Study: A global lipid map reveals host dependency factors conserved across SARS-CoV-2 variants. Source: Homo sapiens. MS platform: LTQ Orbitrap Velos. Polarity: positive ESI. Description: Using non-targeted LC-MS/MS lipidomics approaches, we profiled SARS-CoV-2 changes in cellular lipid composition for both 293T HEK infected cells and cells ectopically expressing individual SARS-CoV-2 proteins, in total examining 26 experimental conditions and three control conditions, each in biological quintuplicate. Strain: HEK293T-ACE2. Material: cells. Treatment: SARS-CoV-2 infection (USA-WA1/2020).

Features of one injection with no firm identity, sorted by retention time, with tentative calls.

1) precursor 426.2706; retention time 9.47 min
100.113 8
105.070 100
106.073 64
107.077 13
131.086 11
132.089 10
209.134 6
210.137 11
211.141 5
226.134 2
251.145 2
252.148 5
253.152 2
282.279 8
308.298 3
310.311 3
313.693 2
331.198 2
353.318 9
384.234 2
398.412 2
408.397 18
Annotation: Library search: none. No formula scored well. By mass alone: 131.086 C10H11+, 105.070 C8H9+, 100.113 C6H14N+.

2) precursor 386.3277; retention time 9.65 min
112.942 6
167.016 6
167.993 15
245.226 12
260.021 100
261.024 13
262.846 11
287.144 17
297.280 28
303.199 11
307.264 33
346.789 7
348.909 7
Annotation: Tentative composition C22H44NO4+. This scan alone may not settle the call.

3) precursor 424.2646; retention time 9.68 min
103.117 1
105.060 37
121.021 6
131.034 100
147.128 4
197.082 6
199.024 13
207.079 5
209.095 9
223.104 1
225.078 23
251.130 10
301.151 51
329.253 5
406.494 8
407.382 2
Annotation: Ion formula C30H34NO+; adduct and structure open. This scan alone may not settle the call. Some main peaks are unassigned, so the spectrum may be mixed.

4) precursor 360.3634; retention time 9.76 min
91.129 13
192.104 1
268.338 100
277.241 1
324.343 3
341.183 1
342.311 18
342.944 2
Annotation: Tentative composition C25H46N+. Some main peaks are unassigned, so the spectrum may be mixed.

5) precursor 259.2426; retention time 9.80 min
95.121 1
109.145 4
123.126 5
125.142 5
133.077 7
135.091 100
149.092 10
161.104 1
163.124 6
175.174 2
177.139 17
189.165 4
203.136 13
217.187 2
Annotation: Ion formula C19H31+; adduct and structure open. This scan alone may not settle the call. Some main peaks are unassigned, so the spectrum may be mixed.

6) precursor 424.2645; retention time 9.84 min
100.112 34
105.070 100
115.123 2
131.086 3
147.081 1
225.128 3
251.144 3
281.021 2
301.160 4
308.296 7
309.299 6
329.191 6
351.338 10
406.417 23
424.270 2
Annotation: Ion formula C30H34NO+; adduct and structure open. This scan alone may not settle the call. Confidence 0.90.
Annotated peaks: 105.070: C8H9+; 329.191: C24H25O+ (loss of C6H9N)

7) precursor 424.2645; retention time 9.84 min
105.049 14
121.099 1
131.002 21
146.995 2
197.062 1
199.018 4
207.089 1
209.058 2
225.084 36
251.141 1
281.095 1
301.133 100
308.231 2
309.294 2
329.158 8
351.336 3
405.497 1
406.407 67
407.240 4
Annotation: Ion formula C30H34NO+; adduct and structure open. This scan alone may not settle the call. Some main peaks are unassigned, so the spectrum may be mixed.

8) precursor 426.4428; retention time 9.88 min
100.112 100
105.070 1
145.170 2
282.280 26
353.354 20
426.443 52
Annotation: C26H56N3O+; most likely C26H55N3O as [M+H]+. No structure assigned. Likely class: Fatty Acyls. Confidence 0.75.
Ranked candidates for C26H55N3O [M+H]+: CCCCCCCCCCCCCCCC(=O)NCCN(CC)CCN(CC)CC (in silico): 0.13; not listed: 0.87
Annotated peaks: 100.112: C6H14N+; 282.280: C18H36NO+; 353.354: C22H45N2O+ (loss of C4H11N); 426.443: C26H56N3O+ (precursor)

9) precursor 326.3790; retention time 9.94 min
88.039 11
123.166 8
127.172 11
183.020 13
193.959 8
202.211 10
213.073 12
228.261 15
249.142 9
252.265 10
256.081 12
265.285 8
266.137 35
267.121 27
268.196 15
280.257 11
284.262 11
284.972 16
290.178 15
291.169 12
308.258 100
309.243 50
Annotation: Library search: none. No formula scored well. By mass alone: 88.039 C3H6NO2+.

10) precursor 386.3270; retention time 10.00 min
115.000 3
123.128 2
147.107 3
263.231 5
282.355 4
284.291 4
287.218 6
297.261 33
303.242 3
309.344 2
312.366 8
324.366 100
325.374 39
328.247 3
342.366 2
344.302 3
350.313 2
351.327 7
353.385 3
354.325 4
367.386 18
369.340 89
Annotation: Tentative composition C22H44NO4+. This scan alone may not settle the call. Some main peaks are unassigned, so the spectrum may be mixed.

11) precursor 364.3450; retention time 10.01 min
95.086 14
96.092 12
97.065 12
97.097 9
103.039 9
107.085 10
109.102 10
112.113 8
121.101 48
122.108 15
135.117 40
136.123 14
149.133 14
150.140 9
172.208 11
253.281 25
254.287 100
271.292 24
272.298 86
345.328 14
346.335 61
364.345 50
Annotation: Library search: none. No formula scored well. Precursor loses H2O to 346.335. By mass alone: 149.133 C11H17+, 135.117 C10H15+, 121.101 C9H13+, 109.102 C8H13+, 107.085 C8H11+, 103.039 C4H7O3+, 97.065 C6H9O+, 95.086 C7H11+.

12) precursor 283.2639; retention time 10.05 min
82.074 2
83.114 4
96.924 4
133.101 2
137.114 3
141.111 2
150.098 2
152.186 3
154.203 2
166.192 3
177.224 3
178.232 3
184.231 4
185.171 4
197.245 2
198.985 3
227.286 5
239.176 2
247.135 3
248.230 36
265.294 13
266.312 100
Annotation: Tentative composition C18H35O2+. This scan alone may not settle the call. Some main peaks are unassigned, so the spectrum may be mixed.

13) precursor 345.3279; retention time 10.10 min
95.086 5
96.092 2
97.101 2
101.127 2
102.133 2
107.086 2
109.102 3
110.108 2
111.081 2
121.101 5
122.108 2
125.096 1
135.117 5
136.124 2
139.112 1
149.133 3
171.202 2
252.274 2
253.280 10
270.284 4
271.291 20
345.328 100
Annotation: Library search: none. No formula scored well. By mass alone: 149.133 C11H17+, 139.112 C9H15O+, 135.117 C10H15+, 125.096 C8H13O+, 121.101 C9H13+, 111.081 C7H11O+, 109.102 C8H13+, 107.086 C8H11+, 97.101 C7H13+, 95.086 C7H11+.

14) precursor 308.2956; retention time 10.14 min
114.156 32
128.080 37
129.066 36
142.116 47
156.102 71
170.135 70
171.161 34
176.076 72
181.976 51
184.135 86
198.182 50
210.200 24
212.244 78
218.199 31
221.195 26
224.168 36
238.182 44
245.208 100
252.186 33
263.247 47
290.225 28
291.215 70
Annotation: Tentative composition C20H38NO+. This scan alone may not settle the call. Some main peaks are unassigned, so the spectrum may be mixed.

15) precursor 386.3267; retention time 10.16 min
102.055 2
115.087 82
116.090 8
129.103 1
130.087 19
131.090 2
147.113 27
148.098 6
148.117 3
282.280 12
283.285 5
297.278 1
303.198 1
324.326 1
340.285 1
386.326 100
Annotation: Tentative composition C22H44NO4+. This scan alone may not settle the call.
